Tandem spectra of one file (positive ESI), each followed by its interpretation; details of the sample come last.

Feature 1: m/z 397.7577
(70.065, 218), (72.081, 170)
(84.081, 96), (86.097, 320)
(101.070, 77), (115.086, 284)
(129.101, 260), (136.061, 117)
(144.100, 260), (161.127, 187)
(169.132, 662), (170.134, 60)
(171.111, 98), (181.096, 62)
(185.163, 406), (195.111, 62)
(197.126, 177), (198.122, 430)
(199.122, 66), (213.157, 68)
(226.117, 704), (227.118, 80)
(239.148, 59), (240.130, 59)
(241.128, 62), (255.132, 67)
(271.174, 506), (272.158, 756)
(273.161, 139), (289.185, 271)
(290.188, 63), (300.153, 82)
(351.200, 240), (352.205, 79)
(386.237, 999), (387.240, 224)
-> Low-mass fragments fit 115.086 C5H11N2O+, 101.070 C4H9N2O+, 86.097 C5H12N+, 84.081 C5H10N+, 72.081 C4H10N+, 70.065 C4H8N+. Often a marker: 86.097 (leucine or isoleucine immonium), 70.065 (proline immonium); isomers are possible. No confident formula. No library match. RT = 177 s

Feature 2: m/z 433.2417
(70.066, 31), (72.081, 53) C4H10N+
(86.096, 31), (102.055, 23)
(116.070, 600) C5H10NO2+, (117.074, 28)
(120.080, 999), (121.083, 89)
(129.102, 30), (136.076, 29)
(143.116, 26), (171.111, 34)
(173.127, 34), (174.130, 28)
(187.070, 25), (187.107, 373) C8H15N2O3+
(188.109, 40), (197.127, 24)
(219.147, 772), (220.151, 110)
(229.153, 50) C11H21N2O3+, (230.156, 76) C15H20NO+
(243.132, 26), (247.141, 290)
(248.144, 69), (318.180, 31)
-> Likely CC(NC(=O)C(NC(=O)C(N)Cc1ccccc1)C(C)C)C(=O)N1CCCC1C(=O)O or a close isomer (C22H32N4O5, [M+H]+). Likely class: Polypeptides. A better scan would help confirm this. Estimated probability 0.71. RT = 177 s.
Candidates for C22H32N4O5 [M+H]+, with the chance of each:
0.71 CC(NC(=O)C(NC(=O)C(N)Cc1ccccc1)C(C)C)C(=O)N1CCCC1C(=O)O
0.29 something else

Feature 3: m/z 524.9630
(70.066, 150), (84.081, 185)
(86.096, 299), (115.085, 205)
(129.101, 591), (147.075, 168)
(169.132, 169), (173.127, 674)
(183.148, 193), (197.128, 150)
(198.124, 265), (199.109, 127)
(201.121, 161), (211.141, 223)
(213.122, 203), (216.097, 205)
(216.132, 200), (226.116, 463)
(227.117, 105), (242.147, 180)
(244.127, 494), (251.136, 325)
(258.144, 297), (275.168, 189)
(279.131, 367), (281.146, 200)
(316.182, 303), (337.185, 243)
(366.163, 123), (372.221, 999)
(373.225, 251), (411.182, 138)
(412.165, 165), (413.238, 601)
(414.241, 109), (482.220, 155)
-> Low-mass fragments fit 147.075 C5H11N2O3+, 115.085 C5H11N2O+, 86.096 C5H12N+, 84.081 C5H10N+, 70.066 C4H8N+. Often a marker: 86.096 (leucine or isoleucine immonium), 84.081 (lysine or pipecolate immonium); isomers are possible. No confident formula. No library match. RT = 177 s

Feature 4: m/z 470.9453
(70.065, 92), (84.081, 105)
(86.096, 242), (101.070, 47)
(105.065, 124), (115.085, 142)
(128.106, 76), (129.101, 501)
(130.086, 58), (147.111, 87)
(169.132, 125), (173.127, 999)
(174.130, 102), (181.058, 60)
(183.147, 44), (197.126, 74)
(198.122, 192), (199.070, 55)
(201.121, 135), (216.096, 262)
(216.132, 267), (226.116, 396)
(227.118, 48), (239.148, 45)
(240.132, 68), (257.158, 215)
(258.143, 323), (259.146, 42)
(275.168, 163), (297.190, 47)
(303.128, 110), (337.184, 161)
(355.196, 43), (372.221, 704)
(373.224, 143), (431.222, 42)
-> Low-mass fragments fit 147.111 C6H15N2O2+, 115.085 C5H11N2O+, 86.096 C5H12N+, 84.081 C5H10N+, 70.065 C4H8N+. Often a marker: 86.096 (leucine or isoleucine immonium); isomers are possible. No confident formula. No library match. RT = 178 s

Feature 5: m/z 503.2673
(84.044, 41) C4H6NO+, (86.096, 244) C5H12N+
(102.054, 148) C4H8NO2+, (129.065, 21)
(132.100, 281), (167.079, 35)
(195.075, 48), (197.127, 306)
(198.130, 45), (213.085, 65)
(215.137, 625) C10H19N2O3+, (216.140, 89)
(225.121, 37), (231.095, 161)
(241.080, 90), (243.132, 999)
(244.135, 154), (259.090, 113)
(261.142, 72), (354.163, 29)
(372.174, 121) C16H26N3O7+, (373.175, 26)
(390.184, 28)
-> C22H39N4O9+; most likely C22H38N4O9 as [M+H]+. No structure assigned. A better scan would help confirm this. Estimated probability 0.78. RT = 178 s.
Candidates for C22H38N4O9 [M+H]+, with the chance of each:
0.24 CC(C)CC(N)C(=O)NC(CCC(=O)O)C(=O)NC(CCC(=O)O)C(=O)NC(CC(C)C)C(=O)O
0.76 something else

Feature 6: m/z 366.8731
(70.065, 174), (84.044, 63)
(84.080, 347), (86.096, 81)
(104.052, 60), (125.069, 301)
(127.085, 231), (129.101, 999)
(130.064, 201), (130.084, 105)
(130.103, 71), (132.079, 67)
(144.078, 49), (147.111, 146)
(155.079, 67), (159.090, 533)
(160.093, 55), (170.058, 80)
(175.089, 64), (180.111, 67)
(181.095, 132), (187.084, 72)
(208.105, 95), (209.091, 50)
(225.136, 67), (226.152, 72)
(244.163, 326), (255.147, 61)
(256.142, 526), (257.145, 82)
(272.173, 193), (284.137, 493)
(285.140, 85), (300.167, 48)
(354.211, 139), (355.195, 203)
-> Low-mass fragments fit 147.111 C6H15N2O2+, 86.096 C5H12N+, 84.080 C5H10N+, 70.065 C4H8N+. Often a marker: 84.080 (lysine or pipecolate immonium), 70.065 (proline immonium); isomers are possible. No confident formula. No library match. RT = 180 s

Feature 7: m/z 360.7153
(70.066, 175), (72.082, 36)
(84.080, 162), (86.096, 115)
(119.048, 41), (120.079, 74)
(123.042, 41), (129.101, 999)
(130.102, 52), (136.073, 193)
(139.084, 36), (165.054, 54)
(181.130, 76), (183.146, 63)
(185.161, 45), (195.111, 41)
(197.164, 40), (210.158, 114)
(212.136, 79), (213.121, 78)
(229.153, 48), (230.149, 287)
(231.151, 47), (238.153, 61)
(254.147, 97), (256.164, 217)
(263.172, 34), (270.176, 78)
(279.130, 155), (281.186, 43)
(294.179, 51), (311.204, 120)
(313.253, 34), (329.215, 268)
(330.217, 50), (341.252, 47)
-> Low-mass fragments fit 86.096 C5H12N+, 84.080 C5H10N+, 70.066 C4H8N+. Often a marker: 84.080 (lysine or pipecolate immonium), 70.066 (proline immonium); isomers are possible. No confident formula. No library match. RT = 180 s

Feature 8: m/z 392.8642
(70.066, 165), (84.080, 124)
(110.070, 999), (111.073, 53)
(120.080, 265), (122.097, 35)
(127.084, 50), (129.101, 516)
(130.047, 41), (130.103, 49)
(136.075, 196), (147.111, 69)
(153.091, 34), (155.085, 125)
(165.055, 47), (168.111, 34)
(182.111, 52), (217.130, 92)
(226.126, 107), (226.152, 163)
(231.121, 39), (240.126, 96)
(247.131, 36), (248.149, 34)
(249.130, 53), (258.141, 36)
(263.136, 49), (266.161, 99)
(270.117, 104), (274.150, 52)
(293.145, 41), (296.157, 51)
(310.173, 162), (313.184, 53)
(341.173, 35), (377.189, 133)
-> Low-mass fragments fit 84.080 C5H10N+, 70.066 C4H8N+. Often a marker: 70.066 (proline immonium); isomers are possible. No confident formula. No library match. RT = 180 s

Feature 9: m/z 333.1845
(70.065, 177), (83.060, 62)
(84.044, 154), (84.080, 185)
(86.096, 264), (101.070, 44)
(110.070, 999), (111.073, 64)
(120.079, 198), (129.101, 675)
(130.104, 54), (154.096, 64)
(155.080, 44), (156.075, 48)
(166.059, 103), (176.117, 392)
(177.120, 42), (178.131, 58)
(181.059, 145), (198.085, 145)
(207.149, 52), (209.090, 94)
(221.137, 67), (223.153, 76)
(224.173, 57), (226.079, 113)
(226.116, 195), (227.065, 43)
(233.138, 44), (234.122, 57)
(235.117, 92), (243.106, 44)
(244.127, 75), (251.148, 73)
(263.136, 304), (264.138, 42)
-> Low-mass fragments fit 86.096 C5H12N+, 84.080 C5H10N+, 70.065 C4H8N+. Often a marker: 86.096 (leucine or isoleucine immonium), 84.080 (lysine or pipecolate immonium), 70.065 (proline immonium); isomers are possible. No confident formula. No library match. RT = 181 s

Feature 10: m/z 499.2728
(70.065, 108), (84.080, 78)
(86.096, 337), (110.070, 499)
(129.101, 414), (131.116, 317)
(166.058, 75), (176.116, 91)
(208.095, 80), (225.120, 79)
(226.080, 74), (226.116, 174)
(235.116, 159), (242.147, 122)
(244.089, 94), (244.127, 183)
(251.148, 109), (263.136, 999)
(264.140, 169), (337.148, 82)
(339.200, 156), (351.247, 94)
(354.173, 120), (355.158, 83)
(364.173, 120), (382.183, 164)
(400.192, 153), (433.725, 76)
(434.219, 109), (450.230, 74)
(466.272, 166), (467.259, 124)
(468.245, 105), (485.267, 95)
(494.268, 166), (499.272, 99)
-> Low-mass fragments fit 86.096 C5H12N+, 84.080 C5H10N+, 70.065 C4H8N+. Often a marker: 86.096 (leucine or isoleucine immonium); isomers are possible. No confident formula. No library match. RT = 182 s

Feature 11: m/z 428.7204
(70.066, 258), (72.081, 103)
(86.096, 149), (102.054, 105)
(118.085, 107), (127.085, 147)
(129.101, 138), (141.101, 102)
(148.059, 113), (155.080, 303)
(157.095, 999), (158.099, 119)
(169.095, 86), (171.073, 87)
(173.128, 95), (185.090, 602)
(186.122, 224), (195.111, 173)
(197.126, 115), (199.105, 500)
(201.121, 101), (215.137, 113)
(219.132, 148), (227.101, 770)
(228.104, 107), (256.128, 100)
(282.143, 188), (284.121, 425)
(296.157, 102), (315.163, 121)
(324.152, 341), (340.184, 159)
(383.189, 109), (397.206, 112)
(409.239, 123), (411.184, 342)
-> Low-mass fragments fit 118.085 C5H12NO2+, 102.054 C4H8NO2+, 86.096 C5H12N+, 72.081 C4H10N+, 70.066 C4H8N+. Often a marker: 70.066 (proline immonium); isomers are possible. No confident formula. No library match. RT = 183 s

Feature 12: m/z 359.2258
(84.080, 31), (86.096, 576) C5H12N+
(87.055, 76) C3H7N2O+, (87.099, 27)
(96.080, 29), (98.023, 104) C4H4NO2+
(110.022, 100), (112.111, 31)
(113.106, 105) C6H13N2+, (115.049, 39)
(120.079, 95), (124.037, 24)
(129.100, 69), (132.100, 220)
(138.089, 241), (139.092, 25)
(140.105, 24), (141.101, 593) C7H13N2O+
(142.104, 48), (155.116, 827)
(156.119, 80), (166.084, 182)
(171.111, 88), (182.127, 34)
(182.153, 21), (183.111, 526) C4H15N4O4+
(184.113, 43), (200.137, 999) C9H18N3O2+
(201.139, 82), (228.132, 49) C10H18N3O3+
(228.157, 41) C12H22NO3+, (245.183, 66)
(255.169, 54), (279.169, 49)
(283.164, 57) C14H23N2O4+ (loss of C2H8N2O), (325.172, 92)
-> Tentatively Asn-Ile-Leu, CCC(C)C(NC(=O)C(N)CC(N)=O)C(=O)NC(CC(C)C)C(=O)O or a related isomer (C16H30N4O5, [M+H]+). A better scan would help confirm this. Estimated probability 0.50. RT = 184 s

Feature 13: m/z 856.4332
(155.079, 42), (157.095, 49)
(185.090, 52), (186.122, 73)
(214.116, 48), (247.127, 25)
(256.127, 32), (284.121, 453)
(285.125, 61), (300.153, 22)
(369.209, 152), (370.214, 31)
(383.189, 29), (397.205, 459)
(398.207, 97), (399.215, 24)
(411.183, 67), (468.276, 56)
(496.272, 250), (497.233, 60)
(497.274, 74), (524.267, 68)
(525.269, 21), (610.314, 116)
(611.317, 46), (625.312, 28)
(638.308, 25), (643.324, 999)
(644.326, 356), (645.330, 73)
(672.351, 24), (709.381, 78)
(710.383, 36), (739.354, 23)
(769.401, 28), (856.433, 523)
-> Best ion formula, uncertain: C37H62N9O14+. A better scan would help confirm this. Estimated probability 0.68. RT = 185 s

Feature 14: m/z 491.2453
(70.065, 133) C4H8N+, (72.080, 39)
(102.053, 56), (120.079, 55)
(166.084, 98), (181.094, 74) C4H13N4O4+
(183.111, 23), (187.105, 41)
(199.105, 176) C4H15N4O5+, (200.110, 22)
(201.121, 221), (202.125, 35)
(209.090, 51), (217.132, 22)
(227.101, 196), (228.104, 27)
(229.116, 70) C5H17N4O6+, (263.136, 999)
(264.139, 210), (265.147, 27)
(326.165, 37), (382.695, 20)
-> C24H35N4O7+; most likely C24H34N4O7 as [M+H]+. No structure assigned. A better scan would help confirm this. Estimated probability 0.92. RT = 187 s

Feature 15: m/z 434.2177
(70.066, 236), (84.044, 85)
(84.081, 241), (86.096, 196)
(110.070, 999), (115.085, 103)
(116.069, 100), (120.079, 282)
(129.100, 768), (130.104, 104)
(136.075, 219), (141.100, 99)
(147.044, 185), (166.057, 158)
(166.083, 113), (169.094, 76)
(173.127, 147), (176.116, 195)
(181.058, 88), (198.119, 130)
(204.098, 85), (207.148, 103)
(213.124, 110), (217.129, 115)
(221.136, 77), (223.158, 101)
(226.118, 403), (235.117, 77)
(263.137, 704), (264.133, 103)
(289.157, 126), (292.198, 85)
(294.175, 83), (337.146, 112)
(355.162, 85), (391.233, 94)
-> Low-mass fragments fit 116.069 C5H10NO2+, 115.085 C5H11N2O+, 86.096 C5H12N+, 84.081 C5H10N+, 70.066 C4H8N+. Often a marker: 86.096 (leucine or isoleucine immonium), 84.081 (lysine or pipecolate immonium), 70.066 (proline immonium); isomers are possible. No confident formula. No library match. RT = 187 s

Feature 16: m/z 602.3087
(86.096, 66) C5H12N+, (87.055, 81) C3H7N2O+
(102.054, 72) C4H8NO2+, (157.059, 61)
(171.075, 49), (181.059, 51)
(183.111, 67) C4H15N4O4+, (185.053, 45)
(199.069, 129), (200.137, 361)
(201.140, 41), (216.096, 390)
(217.098, 48), (226.080, 223)
(227.064, 124), (228.132, 169)
(243.106, 55), (244.090, 999)
(245.093, 124), (245.183, 57) C12H25N2O3+
(294.142, 68), (322.136, 82)
(323.096, 72), (324.080, 95)
(339.163, 74), (340.123, 67)
(341.106, 165), (358.132, 699)
(359.132, 146), (359.226, 42)
(367.158, 59), (426.195, 51)
(443.221, 66), (471.216, 186) C19H31N6O8+
(472.214, 56), (585.283, 55) C25H41N6O10+ (loss of NH3)
-> Tentatively CC(C)CC(NC(=O)C(CC(C)C)NC(=O)C(CC(N)=O)NC(=O)C(CCC(=O)O)NC(=O)C(N)CC(N)=O)C(=O)O or a related isomer (C25H43N7O10, [M+H]+). A better scan would help confirm this. Estimated probability 0.51. RT = 188 s.
Candidates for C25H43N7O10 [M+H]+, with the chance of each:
0.14 CC(C)CC(NC(=O)C(CC(C)C)NC(=O)C(CC(N)=O)NC(=O)C(CCC(=O)O)NC(=O)C(N)CC(N)=O)C(=O)O
0.86 something else

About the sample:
Source: Mus musculus
Mass spectrometer: impact
Method: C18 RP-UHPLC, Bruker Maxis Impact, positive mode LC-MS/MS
Tags: GNPS, Metabolomics, mus musculus
